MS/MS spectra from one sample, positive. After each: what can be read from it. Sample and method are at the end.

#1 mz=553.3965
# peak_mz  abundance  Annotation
551.625  14.53
550.626  27.47
549.773  3.08
456.185  3.33
434.158  2.96
426.410  3.70
403.380  3.45
316.200  2.83
315.180  8.37
314.181  12.32
313.180  100.00
312.319  4.56
312.165  6.40
311.188  2.96
298.354  8.62
286.170  3.70
279.189  3.82
264.198  3.20
263.197  11.08  C15H28NaO2+
203.141  4.93
145.000  3.70
130.158  3.45
Call: Best ion formula, uncertain: C30H58NaO5S+. A better scan would help confirm this. Confidence 0.67. RT = 7.7 min.
Possible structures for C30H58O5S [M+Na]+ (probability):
  Didodecyl 3,3'-sulphinylbispropionate, CCCCCCCCCCCCOC(=O)CC[S+]([O-])CCC(=O)OCCCCCCCCCCCC 0.24
  not listed 0.76

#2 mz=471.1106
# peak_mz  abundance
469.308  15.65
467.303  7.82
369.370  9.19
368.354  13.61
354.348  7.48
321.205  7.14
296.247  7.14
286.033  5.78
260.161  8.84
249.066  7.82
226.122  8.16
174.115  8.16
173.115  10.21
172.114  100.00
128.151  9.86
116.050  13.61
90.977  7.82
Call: Best ion formula, uncertain: C26H16N4NaO4+. This ion alone may not settle the call. RT = 8.3 min

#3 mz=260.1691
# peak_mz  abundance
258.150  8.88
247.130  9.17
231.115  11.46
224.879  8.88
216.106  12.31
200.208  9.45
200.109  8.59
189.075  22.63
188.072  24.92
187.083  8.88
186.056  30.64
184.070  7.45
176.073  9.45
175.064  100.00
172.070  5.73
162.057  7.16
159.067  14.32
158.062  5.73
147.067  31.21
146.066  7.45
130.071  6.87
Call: Reads as calcium adduct ion (CaC15H26N+). A better scan would help confirm this. Confidence 0.66. RT = 8.4 min

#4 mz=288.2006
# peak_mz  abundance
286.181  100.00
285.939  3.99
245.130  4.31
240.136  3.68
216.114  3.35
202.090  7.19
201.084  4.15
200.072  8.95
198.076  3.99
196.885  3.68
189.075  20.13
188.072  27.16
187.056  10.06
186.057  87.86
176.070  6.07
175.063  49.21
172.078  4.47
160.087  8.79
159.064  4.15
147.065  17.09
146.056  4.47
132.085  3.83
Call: Reads as calcium adduct ion (CaC17H30N+). Confidence 0.56. RT = 8.2 min

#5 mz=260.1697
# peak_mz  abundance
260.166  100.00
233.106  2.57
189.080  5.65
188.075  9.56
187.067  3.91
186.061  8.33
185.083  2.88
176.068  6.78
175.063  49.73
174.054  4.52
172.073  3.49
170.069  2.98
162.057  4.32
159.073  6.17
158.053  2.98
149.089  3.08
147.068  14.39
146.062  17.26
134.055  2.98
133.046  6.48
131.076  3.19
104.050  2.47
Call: Reads as calcium adduct ion (CaC15H26N+). A better scan would help confirm this. Confidence 0.69. RT = 7.9 min

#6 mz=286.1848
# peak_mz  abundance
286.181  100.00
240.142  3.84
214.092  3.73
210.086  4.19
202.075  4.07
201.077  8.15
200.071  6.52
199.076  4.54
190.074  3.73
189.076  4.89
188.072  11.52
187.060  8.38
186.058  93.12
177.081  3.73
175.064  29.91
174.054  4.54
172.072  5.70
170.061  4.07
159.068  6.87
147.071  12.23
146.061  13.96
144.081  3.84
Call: Reads as calcium adduct ion (CaC17H28N+). Confidence 0.58. RT = 8.4 min

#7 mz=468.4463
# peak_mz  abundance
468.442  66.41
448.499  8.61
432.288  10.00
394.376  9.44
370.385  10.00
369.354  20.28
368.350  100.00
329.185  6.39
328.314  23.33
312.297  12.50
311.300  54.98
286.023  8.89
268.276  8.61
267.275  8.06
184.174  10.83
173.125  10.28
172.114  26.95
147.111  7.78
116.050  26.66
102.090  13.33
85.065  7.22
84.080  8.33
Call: Best ion formula, uncertain: C29H58NO3+. A better scan would help confirm this. RT = 7.6 min

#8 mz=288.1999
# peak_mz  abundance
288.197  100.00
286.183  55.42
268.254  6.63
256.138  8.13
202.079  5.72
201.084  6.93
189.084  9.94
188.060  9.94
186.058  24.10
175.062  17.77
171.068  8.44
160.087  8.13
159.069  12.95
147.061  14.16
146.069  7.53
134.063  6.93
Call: Best ion formula, uncertain: C18H26NO2+. A better scan would help confirm this. RT = 8.6 min

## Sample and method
Organism: Pseudomonas aeruginosa
Mass spectrometer: microTOF LC
Strain: PA14
Extract: ethyl acetate/methanol
Genotype: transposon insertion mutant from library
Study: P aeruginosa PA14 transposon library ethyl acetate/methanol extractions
